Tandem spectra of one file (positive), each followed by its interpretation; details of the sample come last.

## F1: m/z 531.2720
79.0546 <54> = C6H7+
81.0701 <50> = C6H9+
91.0543 <54> = C7H7+
93.0700 <53> = C7H9+
98.9844 <100> = H4O4P+
119.0859 <50> = C9H11+
131.0856 <52> = C10H11+
145.1013 <48> = C11H13+
155.0105 <78> = C3H8O5P+
359.2584 <73> = C23H35O3+
What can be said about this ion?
A weak lead: LPG 20:5, C26H43O9P, [M+H]+. Retention 10.3 min.

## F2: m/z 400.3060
81.0701 <29> = C6H9+
95.0856 <41> = C7H11+
109.1013 <33> = C8H13+
143.1069 <76> = C8H15O2+
171.1382 <42> = C10H19O2+
175.1483 <38> = C13H19+
193.1590 <34> = C13H21O+
199.0732 <40>
228.1962 <100> = C13H26NO2+
274.2017 <30> = C14H28NO4+
What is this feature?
Ion formula probably C22H42NO5+. Retention 10.2 min.

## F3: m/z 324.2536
81.0702 <3>
95.0859 <3>
145.1014 <8> = C11H13+
159.1170 <8> = C12H15+
191.1068 <6>
201.1639 <12>
205.1224 <5>
219.1745 <3>
247.1696 <100> = C16H23O2+ (loss of C3H11NO)
279.1960 <21> = C17H27O3+ (loss of C2H7N)
Which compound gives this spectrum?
Likely formula C19H30O3 ([M+NH4]+, ion C19H34NO3+). Retention 10.3 min.

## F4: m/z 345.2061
81.0702 <30> = C6H9+
95.0857 <33> = C7H11+
109.0649 <26> = C7H9O+
109.1014 <23> = C8H13+
121.1013 <25> = C9H13+
149.0965 <23> = C10H13O+
271.1692 <32> = C18H23O2+ (loss of C3H6O2)
282.2794 <100>
313.1790 <29>
345.2052 <58> = C21H29O4+ (precursor)
What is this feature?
Composition C21H29O4+; not identified further. Retention 10.2 min.

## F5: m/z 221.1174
105.0700 <26> = C8H9+
107.0856 <29> = C8H11+
133.1012 <26> = C10H13+ (loss of C3H4O3)
137.0597 <31> = C8H9O2+ (loss of C5H8O)
161.0965 <77> = C11H13O+ (loss of C2H4O2)
161.1324 <23>
165.0549 <74> = C9H9O3+ (loss of C4H8)
179.1069 <67> = C11H15O2+ (loss of C2H2O)
203.1068 <24> = C13H15O2+ (loss of H2O)
221.1176 <100> = C13H17O3+ (precursor)
What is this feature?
Composition C13H17O3+; not identified further. This scan alone may not settle the call. Retention 10.3 min.

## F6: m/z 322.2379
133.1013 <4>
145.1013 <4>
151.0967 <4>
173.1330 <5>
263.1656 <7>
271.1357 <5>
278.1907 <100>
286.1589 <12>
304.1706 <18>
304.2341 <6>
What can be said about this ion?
Likely formula C19H28O3 ([M+NH4]+, ion C19H32NO3+). Much of the strong signal is not assigned to this ion. Retention 10.3 min.

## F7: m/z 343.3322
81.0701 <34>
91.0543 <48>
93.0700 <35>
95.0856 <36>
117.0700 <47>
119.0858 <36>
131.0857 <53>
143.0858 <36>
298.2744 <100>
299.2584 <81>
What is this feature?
Precursor loses C2H7N to 298.2744. By mass alone: 143.0858 C11H11+, 131.0857 C10H11+, 119.0858 C9H11+, 117.0700 C9H9+, 95.0856 C7H11+, 93.0700 C7H9+, 91.0543 C7H7+, 81.0701 C6H9+. Formula: undetermined. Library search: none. Retention 10.3 min.

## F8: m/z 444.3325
89.0598 <59>
95.0855 <17> = C7H11+
107.0855 <15> = C8H11+
121.0649 <66> = C8H9O+
133.0860 <52>
165.0913 <43> = C10H13O2+
209.1172 <19> = C12H17O3+
277.2173 <18>
315.1808 <100> = C16H27O6+
427.3068 <32> = C24H43O6+ (loss of NH3)
Which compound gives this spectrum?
Tentatively CC(C)(C)CC(C)(C)c1ccc(OCCOCCOCCOCCOCCO)cc1 (C24H42O6, [M+NH4]+). Retention 10.3 min.
Candidates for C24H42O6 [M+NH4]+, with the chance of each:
- CC(C)(C)CC(C)(C)c1ccc(OCCOCCOCCOCCOCCO)cc1: 0.55
- not listed: 0.45

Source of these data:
Source given for the study: Ocean Environmental Samples
MS platform: Q Exactive
Sample: method: Q Exactive
Title: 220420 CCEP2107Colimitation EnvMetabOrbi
